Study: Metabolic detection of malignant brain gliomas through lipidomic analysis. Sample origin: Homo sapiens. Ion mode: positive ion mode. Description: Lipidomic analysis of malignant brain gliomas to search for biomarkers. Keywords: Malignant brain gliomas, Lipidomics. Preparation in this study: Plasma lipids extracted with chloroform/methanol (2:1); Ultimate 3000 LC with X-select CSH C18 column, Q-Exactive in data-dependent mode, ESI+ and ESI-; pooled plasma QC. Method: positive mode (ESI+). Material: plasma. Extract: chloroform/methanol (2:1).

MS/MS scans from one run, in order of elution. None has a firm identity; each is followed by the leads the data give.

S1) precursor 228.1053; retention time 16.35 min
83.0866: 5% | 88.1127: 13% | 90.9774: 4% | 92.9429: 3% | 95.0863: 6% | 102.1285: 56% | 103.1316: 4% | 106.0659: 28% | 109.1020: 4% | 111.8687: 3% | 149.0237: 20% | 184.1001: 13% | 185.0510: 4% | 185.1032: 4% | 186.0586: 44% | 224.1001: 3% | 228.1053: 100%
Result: Neutral losses: C3H6 to 186.0586. Fragments with one fitting formula: 109.1020 C8H13+, 106.0659 C7H8N+, 102.1285 C6H16N+, 95.0863 C7H11+, 88.1127 C5H14N+.

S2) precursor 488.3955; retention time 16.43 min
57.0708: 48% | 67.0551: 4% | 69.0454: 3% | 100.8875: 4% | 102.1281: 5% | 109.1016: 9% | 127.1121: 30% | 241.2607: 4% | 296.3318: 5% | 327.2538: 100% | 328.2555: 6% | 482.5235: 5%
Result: Main product ions: 327.2538 C19H35O4+, 57.0708 C4H9+. Ion formula probably C27H54NO6+.

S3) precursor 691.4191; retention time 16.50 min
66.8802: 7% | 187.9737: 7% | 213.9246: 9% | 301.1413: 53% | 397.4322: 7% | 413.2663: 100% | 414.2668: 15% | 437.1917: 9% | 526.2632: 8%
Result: Ion formula probably C40H60NaO8+. This scan alone may not settle the call.

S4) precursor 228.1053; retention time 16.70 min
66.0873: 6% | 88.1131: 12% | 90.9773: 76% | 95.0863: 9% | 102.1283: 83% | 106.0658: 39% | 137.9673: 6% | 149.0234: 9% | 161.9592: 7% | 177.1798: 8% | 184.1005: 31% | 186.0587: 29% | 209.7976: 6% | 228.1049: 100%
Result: Neutral losses: C3H6 to 186.0587. Fragments with one fitting formula: 106.0658 C7H8N+, 102.1283 C6H16N+, 95.0863 C7H11+.

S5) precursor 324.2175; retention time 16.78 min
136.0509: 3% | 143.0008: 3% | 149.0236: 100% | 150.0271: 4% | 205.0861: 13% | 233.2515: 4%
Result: Tentatively 2-O-(3-methylbutyl) 1-O-pentyl benzene-1,2-dicarboxylate, CCCCCOC(=O)c1ccccc1C(=O)OCCC(C)C or a related isomer (C18H26O4, [M+NH4]+). Estimated probability 0.51.

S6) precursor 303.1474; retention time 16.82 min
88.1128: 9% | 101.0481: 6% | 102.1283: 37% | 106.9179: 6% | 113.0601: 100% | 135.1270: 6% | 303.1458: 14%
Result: Fragments with one fitting formula: 113.0601 C6H9O2+, 102.1283 C6H16N+, 88.1128 C5H14N+. Ranked ion formulas (unconfirmed): C13H24N2O4P+ (score 0.12, explains 82%).

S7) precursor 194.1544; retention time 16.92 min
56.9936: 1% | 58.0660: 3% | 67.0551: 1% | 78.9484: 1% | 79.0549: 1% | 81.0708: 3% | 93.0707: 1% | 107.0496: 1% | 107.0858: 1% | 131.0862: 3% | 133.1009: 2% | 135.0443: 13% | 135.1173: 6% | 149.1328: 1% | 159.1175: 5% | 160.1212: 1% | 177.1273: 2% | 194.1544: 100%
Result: Neutral losses: NH3 to 177.1273, H2O + NH3 to 159.1175, CH3NO to 149.1328. Peaks explained: 177.1273 C12H17O+, 159.1175 C12H15+, 135.1173 C10H15+, 131.0862 C10H11+, 81.0708 C6H9+, 58.0660 C3H8N+. Ion C12H20NO+, likely [M+H]+ of C12H19NO; structure open. Estimated probability 0.72.

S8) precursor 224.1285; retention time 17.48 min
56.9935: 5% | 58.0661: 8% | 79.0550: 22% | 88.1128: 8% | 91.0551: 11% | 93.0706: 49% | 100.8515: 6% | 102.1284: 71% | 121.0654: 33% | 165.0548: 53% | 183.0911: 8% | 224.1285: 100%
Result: Neutral losses: C3H9N to 165.0548. The ion is C12H18NO3+. Estimated probability 1.00.

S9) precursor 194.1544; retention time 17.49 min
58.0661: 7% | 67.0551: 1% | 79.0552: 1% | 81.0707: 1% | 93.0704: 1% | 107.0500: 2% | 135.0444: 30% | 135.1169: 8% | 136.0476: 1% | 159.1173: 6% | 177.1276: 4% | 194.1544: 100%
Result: Neutral losses: NH3 to 177.1276, H2O + NH3 to 159.1173. Fragment formulas: 177.1276 C12H17O+, 159.1173 C12H15+, 135.1169 C10H15+, 107.0500 C7H7O+, 81.0707 C6H9+, 58.0661 C3H8N+. Ion C12H20NO+, likely [M+H]+ of C12H19NO; structure open.
